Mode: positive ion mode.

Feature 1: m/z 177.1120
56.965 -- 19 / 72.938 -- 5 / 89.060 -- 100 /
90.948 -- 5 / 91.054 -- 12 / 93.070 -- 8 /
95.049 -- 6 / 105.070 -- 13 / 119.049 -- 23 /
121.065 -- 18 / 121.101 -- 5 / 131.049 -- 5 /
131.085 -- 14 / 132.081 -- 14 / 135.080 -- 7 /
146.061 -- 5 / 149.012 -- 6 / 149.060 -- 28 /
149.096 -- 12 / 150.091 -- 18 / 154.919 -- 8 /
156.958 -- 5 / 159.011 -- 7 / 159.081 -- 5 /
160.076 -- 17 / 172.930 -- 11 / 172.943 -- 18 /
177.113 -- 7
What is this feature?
Ion formula C8H17O4+; adduct and structure open. tR 0.5 min.

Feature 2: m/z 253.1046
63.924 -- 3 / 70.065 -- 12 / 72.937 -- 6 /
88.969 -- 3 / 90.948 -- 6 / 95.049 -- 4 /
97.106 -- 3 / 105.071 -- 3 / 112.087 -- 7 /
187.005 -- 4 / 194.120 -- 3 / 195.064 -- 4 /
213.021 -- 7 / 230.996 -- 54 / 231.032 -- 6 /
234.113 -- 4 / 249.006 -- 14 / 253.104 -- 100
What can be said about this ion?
Neutral losses: C2H8NO4P to 112.087. Small ions: 112.087 C5H10N3+, 95.049 C6H7O+, 70.065 C4H8N+. tR 0.6 min.

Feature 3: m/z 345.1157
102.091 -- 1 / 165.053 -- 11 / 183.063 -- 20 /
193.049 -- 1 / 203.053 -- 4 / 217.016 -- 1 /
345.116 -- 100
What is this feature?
Ion formula probably C13H22NaO9+. tR 0.5 min.
Annotated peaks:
- 345.116: C13H22NaO9+ precursor
- 203.053: C6H12NaO6+
- 193.049: C10H9O4+
- 183.063: C7H12NaO4+
- 165.053: C7H10NaO3+

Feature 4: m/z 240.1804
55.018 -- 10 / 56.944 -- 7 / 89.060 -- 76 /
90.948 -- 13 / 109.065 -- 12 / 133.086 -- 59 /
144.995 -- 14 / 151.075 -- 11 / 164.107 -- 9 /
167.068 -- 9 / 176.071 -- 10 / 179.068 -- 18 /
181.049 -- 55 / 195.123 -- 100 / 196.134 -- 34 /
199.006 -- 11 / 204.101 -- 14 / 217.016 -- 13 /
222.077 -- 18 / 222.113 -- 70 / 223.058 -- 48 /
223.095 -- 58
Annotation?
Ion formula C10H26NO5+; adduct and structure open. A better scan would help confirm this. tR 0.5 min.

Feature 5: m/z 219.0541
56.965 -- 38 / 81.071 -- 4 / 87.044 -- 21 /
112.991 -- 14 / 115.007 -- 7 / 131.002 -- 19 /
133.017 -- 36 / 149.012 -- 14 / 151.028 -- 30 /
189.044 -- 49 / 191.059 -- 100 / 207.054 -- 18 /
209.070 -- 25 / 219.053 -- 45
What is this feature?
Reads as calcium adduct ion (CaC7H15O5+). tR 0.6 min.

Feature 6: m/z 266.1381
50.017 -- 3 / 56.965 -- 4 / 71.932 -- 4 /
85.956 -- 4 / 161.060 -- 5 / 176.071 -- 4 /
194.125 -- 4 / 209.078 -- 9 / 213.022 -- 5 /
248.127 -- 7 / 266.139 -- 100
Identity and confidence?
Ion formula C14H20NO4+; adduct and structure open. A better scan would help confirm this. tR 0.6 min.

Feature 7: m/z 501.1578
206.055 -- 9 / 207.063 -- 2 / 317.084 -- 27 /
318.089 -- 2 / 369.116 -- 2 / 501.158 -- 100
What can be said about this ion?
Tentatively COc1cc(OC)c(OC2OC(COC3OCC(O)(CO)C3O)C(O)C(O)C2O)c(OC)c1 or a related isomer (C20H30O13, [M+Na]+). Class: Organooxygen compounds. tR 0.5 min.
Annotated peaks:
- 501.158: C20H30NaO13+ precursor
- 369.116: C15H22NaO9+
- 317.084: C11H18NaO9+
- 207.063: C9H12NaO4+
- 206.055: C9H11NaO4+•

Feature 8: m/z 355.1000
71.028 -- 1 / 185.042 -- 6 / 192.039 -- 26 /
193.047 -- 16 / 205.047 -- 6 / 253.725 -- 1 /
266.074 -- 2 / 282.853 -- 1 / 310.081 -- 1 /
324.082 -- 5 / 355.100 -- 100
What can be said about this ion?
Tentatively Leonuriside A, COc1cc(O)cc(OC)c1OC1OC(CO)C(O)C(O)C1O or a related isomer (C14H20O9, [M+Na]+). Class: Organooxygen compounds. tR 0.5 min.
Ranked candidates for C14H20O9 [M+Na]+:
- Leonuriside A, COc1cc(O)cc(OC)c1OC1OC(CO)C(O)C(O)C1O: 0.32
- Koaburaside, COc1cc(OC2OC(CO)C(O)C(O)C2O)cc(OC)c1O: 0.16
- not listed: 0.52
Annotated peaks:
- 355.100: C14H20NaO9+ precursor
- 324.082: C13H17NaO8+•
- 205.047: C9H10NaO4+
- 193.047: C8H10NaO4+
- 192.039: C8H9NaO4+•
- 185.042: C6H10NaO5+

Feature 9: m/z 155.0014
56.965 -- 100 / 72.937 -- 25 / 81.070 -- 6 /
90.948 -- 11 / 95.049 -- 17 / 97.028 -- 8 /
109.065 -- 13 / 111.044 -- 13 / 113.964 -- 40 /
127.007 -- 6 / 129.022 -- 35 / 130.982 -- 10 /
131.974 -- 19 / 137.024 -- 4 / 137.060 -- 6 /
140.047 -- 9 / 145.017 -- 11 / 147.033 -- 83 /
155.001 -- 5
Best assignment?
Reads as calcium adduct ion (CaC5H7O3+). tR 0.4 min.

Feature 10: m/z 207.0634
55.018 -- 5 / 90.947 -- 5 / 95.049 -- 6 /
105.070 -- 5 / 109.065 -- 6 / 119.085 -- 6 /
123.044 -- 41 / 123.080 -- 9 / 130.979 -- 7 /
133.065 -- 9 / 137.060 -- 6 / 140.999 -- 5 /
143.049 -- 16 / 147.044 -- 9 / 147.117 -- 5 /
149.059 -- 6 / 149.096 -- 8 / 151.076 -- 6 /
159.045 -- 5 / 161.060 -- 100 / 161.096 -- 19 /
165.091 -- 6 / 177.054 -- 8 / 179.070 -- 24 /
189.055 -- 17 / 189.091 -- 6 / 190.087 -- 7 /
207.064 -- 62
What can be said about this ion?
Small ions: 151.076 C9H11O2+, 137.060 C8H9O2+, 123.080 C8H11O+, 123.044 C7H7O2+, 119.085 C9H11+, 109.065 C7H9O+, 105.070 C8H9+, 95.049 C6H7O+. tR 0.6 min.

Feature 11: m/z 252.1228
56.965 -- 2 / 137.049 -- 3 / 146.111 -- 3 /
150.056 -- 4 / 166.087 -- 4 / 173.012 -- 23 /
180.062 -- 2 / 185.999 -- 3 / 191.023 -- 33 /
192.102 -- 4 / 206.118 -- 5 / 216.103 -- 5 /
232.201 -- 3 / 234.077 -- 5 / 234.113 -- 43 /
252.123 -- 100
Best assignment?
Ion formula C13H18NO4+; adduct and structure open. tR 0.5 min.

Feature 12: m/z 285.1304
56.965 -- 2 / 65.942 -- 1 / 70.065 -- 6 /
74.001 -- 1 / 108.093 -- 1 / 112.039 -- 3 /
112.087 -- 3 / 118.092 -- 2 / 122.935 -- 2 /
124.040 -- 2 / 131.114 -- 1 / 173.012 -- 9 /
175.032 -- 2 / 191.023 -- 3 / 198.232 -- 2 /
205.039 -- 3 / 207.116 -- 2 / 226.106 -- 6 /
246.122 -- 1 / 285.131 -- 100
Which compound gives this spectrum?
Small ions: 112.039 C5H6NO2+, 70.065 C4H8N+. tR 0.5 min.

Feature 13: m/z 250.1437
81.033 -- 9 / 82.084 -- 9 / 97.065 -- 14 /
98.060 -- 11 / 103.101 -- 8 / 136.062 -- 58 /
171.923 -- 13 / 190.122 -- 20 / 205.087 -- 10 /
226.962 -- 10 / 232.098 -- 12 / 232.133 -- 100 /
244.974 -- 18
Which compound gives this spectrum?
Neutral losses: H2O to 232.133, C2H7N to 205.087, C2H4O2 to 190.122. Small ions: 98.060 C5H8NO+, 97.065 C6H9O+. tR 0.5 min.

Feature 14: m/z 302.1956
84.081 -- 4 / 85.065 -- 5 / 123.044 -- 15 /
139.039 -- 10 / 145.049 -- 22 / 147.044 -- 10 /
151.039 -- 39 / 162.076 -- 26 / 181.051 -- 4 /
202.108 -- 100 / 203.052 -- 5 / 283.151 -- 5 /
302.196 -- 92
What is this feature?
Ion formula probably C15H28NO5+. tR 0.5 min.
Ranked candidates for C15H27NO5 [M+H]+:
- CC1(C)CC(O)CC(C)(C)N1CCOC(=O)CCC(=O)O: 0.22
- CC1(C)CC(O)CC(C)(C)N1CCOC(=O)CCOC=O: 0.08
- not listed: 0.70
Annotated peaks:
- 302.196: C15H28NO5+ precursor
- 202.108: C9H16NO4+
- 162.076: C6H12NO4+
- 151.039: C8H7O3+
- 147.044: C9H7O2+
- 145.049: C6H9O4+
- 139.039: C7H7O3+
- 123.044: C7H7O2+
- 85.065: C5H9O+
- 84.081: C5H10N+

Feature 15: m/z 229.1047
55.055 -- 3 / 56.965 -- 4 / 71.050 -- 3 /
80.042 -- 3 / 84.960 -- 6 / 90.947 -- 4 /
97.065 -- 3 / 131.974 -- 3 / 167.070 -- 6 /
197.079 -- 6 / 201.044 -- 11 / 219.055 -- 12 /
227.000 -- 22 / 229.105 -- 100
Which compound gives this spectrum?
Ion formula C9H18NaO5+; adduct and structure open. Another ion of the same compound would help confirm this. tR 0.6 min.

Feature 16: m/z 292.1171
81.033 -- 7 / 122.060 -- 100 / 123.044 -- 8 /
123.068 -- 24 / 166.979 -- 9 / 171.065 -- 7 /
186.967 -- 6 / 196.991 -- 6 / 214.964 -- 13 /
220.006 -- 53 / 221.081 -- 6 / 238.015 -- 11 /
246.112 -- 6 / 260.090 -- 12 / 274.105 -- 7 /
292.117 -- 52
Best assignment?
Ion formula C15H18NO5+; adduct and structure open. A better scan would help confirm this. tR 0.5 min.
Annotated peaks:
- 292.117: C15H18NO5+ precursor
- 246.112: C14H16NO3+ (loss of CH2O2)
- 221.081: C12H13O4+ (loss of C3H5NO)
- 171.065: C8H11O4+
- 123.068: C7H9NO+•
- 123.044: C7H7O2+
- 122.060: C7H8NO+
- 81.033: C5H5O+

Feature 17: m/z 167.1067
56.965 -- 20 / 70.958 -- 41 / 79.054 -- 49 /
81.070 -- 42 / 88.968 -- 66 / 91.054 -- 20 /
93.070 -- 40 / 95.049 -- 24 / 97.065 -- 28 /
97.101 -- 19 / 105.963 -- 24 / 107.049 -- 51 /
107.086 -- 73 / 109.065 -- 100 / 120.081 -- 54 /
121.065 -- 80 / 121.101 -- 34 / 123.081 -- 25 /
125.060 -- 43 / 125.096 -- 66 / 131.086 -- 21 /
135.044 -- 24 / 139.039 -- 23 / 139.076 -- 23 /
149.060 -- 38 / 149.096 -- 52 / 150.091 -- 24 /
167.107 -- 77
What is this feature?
Neutral losses: H2O to 149.096, C2H2O to 125.096, C2H6O to 121.065, C2H4O2 to 107.086. Ranked ion formulas (unconfirmed): C10H15O2+ 0.89. Assuming C10H15O2+: fragment formulas: 149.096 C10H13O+, 139.076 C8H11O2+, 131.086 C10H11+, 125.096 C8H13O+, 125.060 C7H9O2+, 123.081 C8H11O+, 121.101 C9H13+, 121.065 C8H9O+, 109.065 C7H9O+, 107.086 C8H11+, 107.049 C7H7O+, 97.101 C7H13+, 97.065 C6H9O+, 95.049 C6H7O+, 93.070 C7H9+, 91.054 C7H7+, 81.070 C6H9+, 79.054 C6H7+. tR 0.5 min.

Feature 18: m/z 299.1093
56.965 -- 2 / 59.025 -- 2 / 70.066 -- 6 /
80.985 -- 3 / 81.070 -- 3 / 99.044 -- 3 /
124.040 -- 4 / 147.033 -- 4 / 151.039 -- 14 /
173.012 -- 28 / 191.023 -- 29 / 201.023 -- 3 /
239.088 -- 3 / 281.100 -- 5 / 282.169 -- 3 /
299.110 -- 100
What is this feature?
Neutral losses: H2O to 281.100, C2H4O2 to 239.088. Small ions: 99.044 C5H7O2+, 81.070 C6H9+, 70.066 C4H8N+. tR 0.5 min.

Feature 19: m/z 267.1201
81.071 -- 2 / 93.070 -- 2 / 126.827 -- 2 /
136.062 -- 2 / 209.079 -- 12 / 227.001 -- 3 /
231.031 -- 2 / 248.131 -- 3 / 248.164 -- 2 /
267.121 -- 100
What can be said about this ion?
Ion formula probably C12H20NaO5+. tR 0.6 min.
Annotated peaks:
- 267.121: C12H20NaO5+ precursor
- 209.079: C9H14NaO4+ (loss of C3H6O)
- 93.070: C7H9+
- 81.071: C6H9+

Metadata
MS platform: Q Exactive
Method: C18 RP-UHPLC Q Exactive positive
Run type: blank
Title: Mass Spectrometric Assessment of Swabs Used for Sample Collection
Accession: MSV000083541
